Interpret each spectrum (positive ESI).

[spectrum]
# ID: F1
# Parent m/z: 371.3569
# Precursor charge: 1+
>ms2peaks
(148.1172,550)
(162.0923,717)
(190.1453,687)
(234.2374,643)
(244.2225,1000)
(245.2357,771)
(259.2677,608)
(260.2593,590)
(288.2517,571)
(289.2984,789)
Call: Best ion formula, uncertain: C27H45+. The selected precursor is its M+2 isotope peak. RT = 1745 s

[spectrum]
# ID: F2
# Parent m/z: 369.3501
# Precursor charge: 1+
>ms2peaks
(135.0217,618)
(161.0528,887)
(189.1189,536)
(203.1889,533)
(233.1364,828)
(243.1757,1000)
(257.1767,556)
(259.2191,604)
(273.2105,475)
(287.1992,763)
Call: The ion is C27H45+. A better scan would help confirm this. Much of the strong signal is not assigned to this ion. RT = 1780 s

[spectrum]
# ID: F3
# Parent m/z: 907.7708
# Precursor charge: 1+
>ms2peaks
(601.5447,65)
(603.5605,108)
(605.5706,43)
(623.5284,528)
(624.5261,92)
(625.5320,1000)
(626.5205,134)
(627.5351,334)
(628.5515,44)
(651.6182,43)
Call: The ion is C57H104NaO6+. A better scan would help confirm this. RT = 1697 s

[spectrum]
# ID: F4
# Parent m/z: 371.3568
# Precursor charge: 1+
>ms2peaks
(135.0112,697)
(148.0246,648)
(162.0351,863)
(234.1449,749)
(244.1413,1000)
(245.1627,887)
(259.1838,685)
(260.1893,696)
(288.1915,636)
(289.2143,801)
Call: Best ion formula, uncertain: C27H45+. The selected precursor is its M+2 isotope peak. RT = 1703 s

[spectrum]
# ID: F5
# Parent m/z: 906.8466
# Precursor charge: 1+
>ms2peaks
(577.5223,96)
(605.5740,1000)
(607.5295,391) (C38H71O5+)
(633.5660,122) (C40H75NO4+•)
(889.7773,44)
Call: Best ion formula, uncertain: C57H112NO6+. RT = 1748 s

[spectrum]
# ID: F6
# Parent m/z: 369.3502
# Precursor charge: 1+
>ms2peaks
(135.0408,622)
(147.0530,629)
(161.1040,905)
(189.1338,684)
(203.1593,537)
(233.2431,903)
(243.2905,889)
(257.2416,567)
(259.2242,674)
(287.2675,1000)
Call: The ion is C27H45+. A better scan would help confirm this. Much of the strong signal is not assigned to this ion. RT = 1792 s

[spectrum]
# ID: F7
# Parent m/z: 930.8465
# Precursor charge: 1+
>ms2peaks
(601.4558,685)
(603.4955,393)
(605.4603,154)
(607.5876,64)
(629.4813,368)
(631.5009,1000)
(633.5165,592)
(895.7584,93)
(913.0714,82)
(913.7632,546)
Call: Best ion formula, uncertain: C59H112NO6+. Much of the strong signal is not assigned to this ion. RT = 1725 s

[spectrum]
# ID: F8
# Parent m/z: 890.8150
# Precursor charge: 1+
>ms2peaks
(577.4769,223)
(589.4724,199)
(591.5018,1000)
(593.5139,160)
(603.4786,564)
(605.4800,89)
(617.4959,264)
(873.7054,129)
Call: The ion is C56H108NO6+. A better scan would help confirm this. RT = 1705 s

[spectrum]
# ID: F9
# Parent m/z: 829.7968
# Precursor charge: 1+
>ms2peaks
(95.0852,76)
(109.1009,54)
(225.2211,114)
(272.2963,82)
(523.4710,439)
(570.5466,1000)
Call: By mass alone: 109.1009 C8H13+, 95.0852 C7H11+. RT = 1762 s

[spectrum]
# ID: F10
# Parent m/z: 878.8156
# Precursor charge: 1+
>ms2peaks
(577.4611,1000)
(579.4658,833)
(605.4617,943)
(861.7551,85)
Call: Best ion formula, uncertain: C55H108NO6+. Much of the strong signal is not assigned to this ion. RT = 1723 s

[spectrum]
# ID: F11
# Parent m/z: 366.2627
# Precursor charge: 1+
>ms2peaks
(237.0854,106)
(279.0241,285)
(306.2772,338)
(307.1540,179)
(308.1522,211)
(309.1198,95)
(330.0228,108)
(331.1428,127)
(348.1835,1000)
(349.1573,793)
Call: Best ion formula, uncertain: C21H36NO4+. A better scan would help confirm this. Much of the strong signal is not assigned to this ion. RT = 1773 s

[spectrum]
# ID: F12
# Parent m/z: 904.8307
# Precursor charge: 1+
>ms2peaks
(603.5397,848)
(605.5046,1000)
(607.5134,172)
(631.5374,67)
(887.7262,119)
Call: The ion is C57H110NO6+. A better scan would help confirm this. RT = 1722 s

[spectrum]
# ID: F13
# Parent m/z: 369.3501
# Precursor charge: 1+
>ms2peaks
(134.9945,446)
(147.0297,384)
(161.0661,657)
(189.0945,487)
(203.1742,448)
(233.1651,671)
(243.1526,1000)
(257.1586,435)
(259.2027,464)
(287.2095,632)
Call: Best ion formula, uncertain: C27H45+. A better scan would help confirm this. Much of the strong signal is not assigned to this ion. RT = 1754 s

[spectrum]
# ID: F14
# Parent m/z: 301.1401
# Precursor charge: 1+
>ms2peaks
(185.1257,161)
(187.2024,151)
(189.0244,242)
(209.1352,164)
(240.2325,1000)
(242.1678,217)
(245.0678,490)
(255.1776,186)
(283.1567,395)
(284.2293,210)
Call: Best ion formula, uncertain: C16H22NaO4+. A better scan would help confirm this. RT = 1714 s

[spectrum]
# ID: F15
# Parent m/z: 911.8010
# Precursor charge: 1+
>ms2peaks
(599.5178,116)
(605.4922,112)
(607.5289,53)
(627.4970,1000) (C38H68NaO5+)
(628.5093,140)
(629.4943,378)
(630.4571,51)
(655.5168,133)
Call: Ion C57H108NaO6+, likely [M+Na]+ of C57H108O6; structure open. A better scan would help confirm this. RT = 1752 s

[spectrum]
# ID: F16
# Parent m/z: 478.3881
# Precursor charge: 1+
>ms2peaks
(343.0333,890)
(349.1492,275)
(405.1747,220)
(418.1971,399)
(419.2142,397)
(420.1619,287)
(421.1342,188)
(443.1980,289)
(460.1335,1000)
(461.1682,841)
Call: Best ion formula, uncertain: C29H52NO4+. A better scan would help confirm this. Much of the strong signal is not assigned to this ion. RT = 1782 s

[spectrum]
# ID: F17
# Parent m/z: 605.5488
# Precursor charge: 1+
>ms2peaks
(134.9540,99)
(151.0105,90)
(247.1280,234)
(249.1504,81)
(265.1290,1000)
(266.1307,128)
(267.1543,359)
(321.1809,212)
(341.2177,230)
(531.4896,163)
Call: The ion is C39H73O4+. A better scan would help confirm this. RT = 1717 s

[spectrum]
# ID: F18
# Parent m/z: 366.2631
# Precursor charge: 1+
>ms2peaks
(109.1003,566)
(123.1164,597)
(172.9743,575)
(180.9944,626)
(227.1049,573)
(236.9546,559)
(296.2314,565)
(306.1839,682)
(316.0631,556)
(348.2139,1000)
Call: Best ion formula, uncertain: C21H36NO4+. A better scan would help confirm this. RT = 1797 s

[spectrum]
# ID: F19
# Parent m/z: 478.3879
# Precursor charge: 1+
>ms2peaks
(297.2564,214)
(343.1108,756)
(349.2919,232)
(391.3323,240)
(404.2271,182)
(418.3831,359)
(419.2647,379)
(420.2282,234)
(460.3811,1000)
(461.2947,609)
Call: Best ion formula, uncertain: C29H52NO4+. Much of the strong signal is not assigned to this ion. RT = 1795 s

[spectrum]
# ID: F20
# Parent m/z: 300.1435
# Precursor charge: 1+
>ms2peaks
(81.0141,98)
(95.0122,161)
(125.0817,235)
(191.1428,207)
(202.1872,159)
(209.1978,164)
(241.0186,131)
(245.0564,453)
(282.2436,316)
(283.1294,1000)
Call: By mass alone: 125.0817 C5H9N4+, 95.0122 C5H3O2+. RT = 1794 s

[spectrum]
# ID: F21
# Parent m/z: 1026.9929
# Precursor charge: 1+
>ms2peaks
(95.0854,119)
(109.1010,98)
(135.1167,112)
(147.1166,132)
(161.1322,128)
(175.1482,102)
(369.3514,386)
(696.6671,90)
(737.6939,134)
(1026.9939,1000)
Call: By mass alone: 161.1322 C12H17+, 147.1166 C11H15+, 135.1167 C10H15+, 109.1010 C8H13+, 95.0854 C7H11+. RT = 1736 s

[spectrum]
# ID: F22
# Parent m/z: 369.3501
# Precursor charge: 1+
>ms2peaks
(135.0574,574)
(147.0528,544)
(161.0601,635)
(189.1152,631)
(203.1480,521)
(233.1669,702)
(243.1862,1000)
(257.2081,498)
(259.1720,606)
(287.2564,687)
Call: The ion is C27H45+. A better scan would help confirm this. Much of the strong signal is not assigned to this ion. RT = 1733 s

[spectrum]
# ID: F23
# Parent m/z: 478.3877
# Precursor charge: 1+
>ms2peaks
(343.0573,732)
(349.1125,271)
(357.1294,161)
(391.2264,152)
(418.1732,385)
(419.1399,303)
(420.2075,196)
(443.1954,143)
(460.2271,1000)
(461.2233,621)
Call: Best ion formula, uncertain: C29H52NO4+. A better scan would help confirm this. Much of the strong signal is not assigned to this ion. RT = 1770 s

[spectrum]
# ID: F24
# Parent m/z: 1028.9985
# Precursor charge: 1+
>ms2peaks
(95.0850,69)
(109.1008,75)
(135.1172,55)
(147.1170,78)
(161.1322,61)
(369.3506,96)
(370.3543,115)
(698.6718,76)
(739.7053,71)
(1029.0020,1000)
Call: By mass alone: 161.1322 C12H17+, 147.1170 C11H15+, 135.1172 C10H15+, 109.1008 C8H13+, 95.0850 C7H11+. RT = 1738 s

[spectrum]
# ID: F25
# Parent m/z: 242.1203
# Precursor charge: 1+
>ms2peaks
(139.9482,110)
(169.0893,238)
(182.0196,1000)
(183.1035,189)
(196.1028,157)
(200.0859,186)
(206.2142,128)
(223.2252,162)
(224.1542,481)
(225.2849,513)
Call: Best ion formula, uncertain: C12H20NO2S+. A better scan would help confirm this. Much of the strong signal is not assigned to this ion. RT = 1772 s

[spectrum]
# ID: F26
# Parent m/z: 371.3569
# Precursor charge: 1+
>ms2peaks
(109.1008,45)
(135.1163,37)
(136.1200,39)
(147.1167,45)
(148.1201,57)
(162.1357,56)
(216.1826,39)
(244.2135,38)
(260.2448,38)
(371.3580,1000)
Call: By mass alone: 147.1167 C11H15+, 135.1163 C10H15+, 109.1008 C8H13+. RT = 1745 s

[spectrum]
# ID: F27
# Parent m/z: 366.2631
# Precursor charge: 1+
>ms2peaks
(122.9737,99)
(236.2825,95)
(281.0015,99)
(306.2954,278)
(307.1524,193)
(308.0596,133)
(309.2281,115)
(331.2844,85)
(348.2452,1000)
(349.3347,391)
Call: Best ion formula, uncertain: C21H36NO4+. Much of the strong signal is not assigned to this ion. RT = 1797 s

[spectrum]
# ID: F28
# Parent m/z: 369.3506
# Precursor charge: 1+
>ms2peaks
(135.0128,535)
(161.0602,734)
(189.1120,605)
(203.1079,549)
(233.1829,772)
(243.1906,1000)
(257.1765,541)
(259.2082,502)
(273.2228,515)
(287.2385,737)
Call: The ion is C27H45+. A better scan would help confirm this. Much of the strong signal is not assigned to this ion. RT = 1768 s

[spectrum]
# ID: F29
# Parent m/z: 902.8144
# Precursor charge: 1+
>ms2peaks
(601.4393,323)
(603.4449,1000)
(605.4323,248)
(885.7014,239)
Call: The ion is C57H108NO6+. A better scan would help confirm this. Much of the strong signal is not assigned to this ion. RT = 1700 s

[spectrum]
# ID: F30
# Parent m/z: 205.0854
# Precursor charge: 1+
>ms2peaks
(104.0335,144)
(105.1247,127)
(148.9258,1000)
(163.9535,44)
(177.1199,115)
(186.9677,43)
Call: Best ion formula, uncertain: C12H13O3+. A better scan would help confirm this. Much of the strong signal is not assigned to this ion. RT = 1719 s

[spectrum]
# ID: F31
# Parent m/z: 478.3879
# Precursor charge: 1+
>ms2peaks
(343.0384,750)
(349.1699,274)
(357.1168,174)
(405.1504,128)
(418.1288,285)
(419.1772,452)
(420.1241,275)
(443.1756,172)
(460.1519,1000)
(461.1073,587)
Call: Best ion formula, uncertain: C29H52NO4+. Much of the strong signal is not assigned to this ion. RT = 1761 s

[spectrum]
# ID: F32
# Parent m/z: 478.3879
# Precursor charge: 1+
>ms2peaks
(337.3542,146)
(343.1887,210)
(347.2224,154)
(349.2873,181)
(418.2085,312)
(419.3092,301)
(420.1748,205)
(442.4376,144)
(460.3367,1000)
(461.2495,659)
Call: Best ion formula, uncertain: C29H52NO4+. A better scan would help confirm this. Much of the strong signal is not assigned to this ion. RT = 1721 s

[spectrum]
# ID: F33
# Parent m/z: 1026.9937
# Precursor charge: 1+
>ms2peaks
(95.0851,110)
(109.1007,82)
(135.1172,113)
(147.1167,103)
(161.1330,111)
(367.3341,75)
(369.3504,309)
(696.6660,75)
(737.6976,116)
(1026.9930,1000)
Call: By mass alone: 147.1167 C11H15+, 135.1172 C10H15+, 109.1007 C8H13+, 95.0851 C7H11+. RT = 1745 s

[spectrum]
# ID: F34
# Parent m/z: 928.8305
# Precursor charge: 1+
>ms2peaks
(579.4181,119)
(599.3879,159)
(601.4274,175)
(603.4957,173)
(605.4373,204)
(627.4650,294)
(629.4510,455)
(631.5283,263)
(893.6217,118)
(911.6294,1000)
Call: Best ion formula, uncertain: C59H110NO6+. Much of the strong signal is not assigned to this ion. RT = 1697 s

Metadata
Organism: Homo sapiens
Instrument: LTQ Velos ETD
Clinical group: undiagnosed disease patient or family member
Material: cerebrospinal fluid
Method: lipidomics LC-MS/MS positive mode
Project: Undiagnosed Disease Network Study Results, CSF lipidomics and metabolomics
